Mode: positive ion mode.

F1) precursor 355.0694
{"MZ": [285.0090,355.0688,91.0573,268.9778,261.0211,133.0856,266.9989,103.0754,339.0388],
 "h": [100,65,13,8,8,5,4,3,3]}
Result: Likely siloxane background ion. tR 254 s.

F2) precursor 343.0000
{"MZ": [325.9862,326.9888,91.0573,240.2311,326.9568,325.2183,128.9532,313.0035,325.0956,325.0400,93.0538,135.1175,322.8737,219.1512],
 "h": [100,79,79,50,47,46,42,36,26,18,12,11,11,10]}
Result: Fragments with one fitting formula: 135.1175 C10H15+, 93.0538 C3H9O3+. tR 223 s.

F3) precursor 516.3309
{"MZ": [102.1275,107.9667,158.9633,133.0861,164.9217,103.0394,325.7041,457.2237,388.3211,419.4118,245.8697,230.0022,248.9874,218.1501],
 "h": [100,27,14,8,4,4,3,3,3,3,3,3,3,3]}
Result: Fragments with one fitting formula: 102.1275 C6H16N+. Candidate ion formulas, none certain: C27H50NO6S+ (74% of fragment height). tR 278 s.

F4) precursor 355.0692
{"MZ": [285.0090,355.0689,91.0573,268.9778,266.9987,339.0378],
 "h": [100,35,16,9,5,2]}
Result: Likely siloxane background ion. tR 194 s.

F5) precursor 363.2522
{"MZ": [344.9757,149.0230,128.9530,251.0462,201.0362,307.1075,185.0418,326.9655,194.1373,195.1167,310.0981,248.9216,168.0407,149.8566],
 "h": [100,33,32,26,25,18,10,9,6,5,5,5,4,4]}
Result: Best ion formula, uncertain: C22H35O4+. tR 229 s.

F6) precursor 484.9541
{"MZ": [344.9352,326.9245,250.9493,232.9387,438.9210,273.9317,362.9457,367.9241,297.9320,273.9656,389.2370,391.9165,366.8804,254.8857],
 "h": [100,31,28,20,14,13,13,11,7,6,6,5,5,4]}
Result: Likely inorganic or metal-containing ion. tR 314 s.

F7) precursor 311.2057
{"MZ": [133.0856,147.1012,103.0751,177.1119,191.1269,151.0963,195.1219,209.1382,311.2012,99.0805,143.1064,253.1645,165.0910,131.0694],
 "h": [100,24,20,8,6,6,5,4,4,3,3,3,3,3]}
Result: C14H31O7+; most likely C14H30O7 as [M+H]+. No structure assigned. Class: Organooxygen compounds. tR 261 s.
Candidates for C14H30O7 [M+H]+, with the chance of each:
- COCCOCCOCCOCCOCCOCCOC 24%
- OCCCOCCOCCOCCOCCOCCCO 6%
- CC(O)COC(C)COCCOCCOCCOCCO (in silico) 3%
- CC(O)COCCOCCOCCOCCOCC(C)O (in silico) 3%
- not listed 64%
Peak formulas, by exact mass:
- 103.0751 C5H11O2+
- 133.0856 C6H13O3+
- 147.1012 C7H15O3+
- 151.0963 C6H15O4+
- 177.1119 C8H17O4+
- 191.1269 C9H19O4+
- 195.1219 C8H19O5+
- 209.1382 C9H21O5+

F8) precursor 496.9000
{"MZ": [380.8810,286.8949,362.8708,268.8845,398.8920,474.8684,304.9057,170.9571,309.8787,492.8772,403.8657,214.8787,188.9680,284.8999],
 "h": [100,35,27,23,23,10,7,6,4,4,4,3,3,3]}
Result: Likely inorganic or metal-containing ion. tR 318 s.

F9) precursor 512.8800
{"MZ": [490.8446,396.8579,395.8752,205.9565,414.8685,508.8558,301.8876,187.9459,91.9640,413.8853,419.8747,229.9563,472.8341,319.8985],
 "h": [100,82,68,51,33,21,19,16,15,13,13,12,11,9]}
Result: Likely inorganic or metal-containing ion. tR 325 s.

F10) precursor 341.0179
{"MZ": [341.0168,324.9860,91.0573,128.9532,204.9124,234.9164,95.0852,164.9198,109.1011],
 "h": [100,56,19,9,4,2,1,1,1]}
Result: Likely inorganic or metal-containing ion. tR 220 s.

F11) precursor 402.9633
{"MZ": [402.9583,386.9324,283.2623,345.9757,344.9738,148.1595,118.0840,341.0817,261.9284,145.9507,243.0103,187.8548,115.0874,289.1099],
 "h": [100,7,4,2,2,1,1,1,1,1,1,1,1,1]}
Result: Likely inorganic or metal-containing ion. tR 275 s.

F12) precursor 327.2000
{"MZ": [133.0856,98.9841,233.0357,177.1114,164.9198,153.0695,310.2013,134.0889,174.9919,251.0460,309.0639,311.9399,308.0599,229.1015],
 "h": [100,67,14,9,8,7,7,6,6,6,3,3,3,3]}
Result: Best ion formula, uncertain: C14H31O8+. The call may need more than this one scan. tR 284 s.
Candidates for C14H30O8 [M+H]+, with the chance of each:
- heptaethylene glycol, OCCOCCOCCOCCOCCOCCOCCO 35%
- not listed 65%
Peak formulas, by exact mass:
- 133.0856 C6H13O3+
- 153.0695 C12H9+
- 177.1114 C8H17O4+

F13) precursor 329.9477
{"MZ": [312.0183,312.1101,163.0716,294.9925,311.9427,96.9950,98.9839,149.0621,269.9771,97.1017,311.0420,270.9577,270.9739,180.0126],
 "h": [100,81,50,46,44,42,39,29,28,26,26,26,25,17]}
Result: Fragments with one fitting formula: 97.1017 C7H13+. tR 338 s.

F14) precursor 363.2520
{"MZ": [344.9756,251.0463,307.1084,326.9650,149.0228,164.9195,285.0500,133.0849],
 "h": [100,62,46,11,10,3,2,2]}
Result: Best ion formula, uncertain: C22H35O4+. Much of the strong signal is not assigned to this ion. tR 290 s.

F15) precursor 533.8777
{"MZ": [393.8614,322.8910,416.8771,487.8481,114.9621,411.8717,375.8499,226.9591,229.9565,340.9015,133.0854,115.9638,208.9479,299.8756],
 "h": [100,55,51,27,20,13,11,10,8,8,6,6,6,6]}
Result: Likely inorganic or metal-containing ion. tR 359 s.

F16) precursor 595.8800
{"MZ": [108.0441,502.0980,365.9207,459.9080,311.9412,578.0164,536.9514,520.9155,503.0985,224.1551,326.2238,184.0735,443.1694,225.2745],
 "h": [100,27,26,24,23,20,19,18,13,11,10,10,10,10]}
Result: Likely inorganic or metal-containing ion. This scan alone may not settle the call. tR 331 s.

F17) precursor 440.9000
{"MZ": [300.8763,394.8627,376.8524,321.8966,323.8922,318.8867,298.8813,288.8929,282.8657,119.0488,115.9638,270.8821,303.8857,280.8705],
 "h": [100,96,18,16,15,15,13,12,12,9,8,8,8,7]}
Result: Likely inorganic or metal-containing ion. tR 347 s.

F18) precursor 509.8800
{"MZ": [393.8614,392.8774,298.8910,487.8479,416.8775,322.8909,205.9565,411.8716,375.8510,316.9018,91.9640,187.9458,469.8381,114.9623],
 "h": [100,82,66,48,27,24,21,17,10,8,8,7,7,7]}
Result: Likely inorganic or metal-containing ion. tR 321 s.

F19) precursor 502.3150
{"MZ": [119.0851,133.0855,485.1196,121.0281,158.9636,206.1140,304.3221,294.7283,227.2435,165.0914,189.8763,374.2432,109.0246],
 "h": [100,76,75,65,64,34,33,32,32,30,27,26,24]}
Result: Best ion formula, uncertain: C29H44NO6+. This scan alone may not settle the call. tR 270 s.
Peak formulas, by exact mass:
- 119.0851 C9H11+
- 121.0281 C7H5O2+
- 165.0914 C10H13O2+

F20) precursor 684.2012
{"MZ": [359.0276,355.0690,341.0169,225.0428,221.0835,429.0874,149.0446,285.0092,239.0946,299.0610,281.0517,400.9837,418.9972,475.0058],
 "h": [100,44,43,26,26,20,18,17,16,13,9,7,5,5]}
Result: Likely siloxane background ion. tR 213 s.

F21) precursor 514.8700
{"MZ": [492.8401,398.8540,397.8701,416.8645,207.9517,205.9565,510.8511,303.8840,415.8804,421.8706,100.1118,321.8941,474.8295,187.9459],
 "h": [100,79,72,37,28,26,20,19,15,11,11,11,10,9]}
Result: Likely inorganic or metal-containing ion. tR 333 s.

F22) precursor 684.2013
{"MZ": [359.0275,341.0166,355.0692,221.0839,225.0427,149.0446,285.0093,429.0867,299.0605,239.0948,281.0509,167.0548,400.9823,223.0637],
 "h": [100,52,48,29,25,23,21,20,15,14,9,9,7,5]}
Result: Likely siloxane background ion. tR 276 s.

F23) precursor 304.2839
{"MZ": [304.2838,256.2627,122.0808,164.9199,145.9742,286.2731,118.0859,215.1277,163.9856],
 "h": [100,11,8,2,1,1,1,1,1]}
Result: [M+H]+ of C17H37NO3; a weak lead is N,N-bis(2-hydroxyethyl)tridecan-1-amine oxide, CCCCCCCCCCCCC[N+]([O-])(CCO)CCO or something close to it. tR 296 s.
Candidates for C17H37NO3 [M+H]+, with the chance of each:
- N,N-bis(2-hydroxyethyl)tridecan-1-amine oxide, CCCCCCCCCCCCC[N+]([O-])(CCO)CCO 38%
- not listed 62%
Peak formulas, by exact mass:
- 118.0859 C5H12NO2+
- 122.0808 C4H12NO3+
- 256.2627 C16H34NO+ (CH4O2 lost)
- 286.2731 C17H36NO2+ (H2O lost)
- 304.2838 C17H38NO3+ (precursor)

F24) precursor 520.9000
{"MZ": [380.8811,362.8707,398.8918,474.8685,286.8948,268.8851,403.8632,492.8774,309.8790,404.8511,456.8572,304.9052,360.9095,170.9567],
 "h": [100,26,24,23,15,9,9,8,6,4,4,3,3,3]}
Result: Likely inorganic or metal-containing ion. tR 314 s.

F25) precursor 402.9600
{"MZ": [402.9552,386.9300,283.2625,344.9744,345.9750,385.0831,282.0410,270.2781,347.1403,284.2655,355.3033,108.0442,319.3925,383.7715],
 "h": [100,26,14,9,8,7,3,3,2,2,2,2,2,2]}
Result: Likely inorganic or metal-containing ion. This scan alone may not settle the call. tR 180 s.

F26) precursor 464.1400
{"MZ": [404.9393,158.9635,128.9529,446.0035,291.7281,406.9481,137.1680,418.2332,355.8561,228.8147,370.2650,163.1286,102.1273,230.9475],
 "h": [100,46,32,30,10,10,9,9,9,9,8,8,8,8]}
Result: Fragments with one fitting formula: 102.1273 C6H16N+. tR 218 s.

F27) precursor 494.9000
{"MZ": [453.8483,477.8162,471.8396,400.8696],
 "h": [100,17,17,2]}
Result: Likely inorganic or metal-containing ion. This scan alone may not settle the call. tR 317 s.

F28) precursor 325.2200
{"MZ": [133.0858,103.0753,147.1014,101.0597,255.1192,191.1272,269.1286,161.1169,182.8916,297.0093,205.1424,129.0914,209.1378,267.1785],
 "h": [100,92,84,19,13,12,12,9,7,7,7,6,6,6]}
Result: C15H33O7+; most likely C15H32O7 as [M+H]+. No structure assigned. tR 280 s.
Candidates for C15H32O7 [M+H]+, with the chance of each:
- CCOCCOCCOCCOCCOCCOCCOC 27%
- COCCOCCOCCCOCCOCCOCCOC (in silico) 5%
- not listed 68%
Peak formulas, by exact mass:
- 101.0597 C5H9O2+
- 103.0753 C5H11O2+
- 129.0914 C7H13O2+
- 133.0858 C6H13O3+
- 147.1014 C7H15O3+
- 161.1169 C8H17O3+
- 191.1272 C9H19O4+
- 205.1424 C10H21O4+
- 209.1378 C9H21O5+
- 267.1785 C12H27O6+ (C3H6O lost)

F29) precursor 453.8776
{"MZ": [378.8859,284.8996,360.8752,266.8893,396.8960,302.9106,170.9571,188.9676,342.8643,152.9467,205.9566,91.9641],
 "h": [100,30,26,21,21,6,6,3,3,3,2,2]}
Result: Likely inorganic or metal-containing ion. tR 345 s.

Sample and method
Species: Homo sapiens
MS platform: LTQ Orbitrap Velos
Preparation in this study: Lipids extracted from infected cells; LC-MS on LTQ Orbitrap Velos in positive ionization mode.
Sample metadata: time: 60 h post-infection; treatment: mock infection; dose: MOI 5; strain: 2B4; method: lipidomics, positive ionization, LTQ Orbitrap Velos; material: cells
Project: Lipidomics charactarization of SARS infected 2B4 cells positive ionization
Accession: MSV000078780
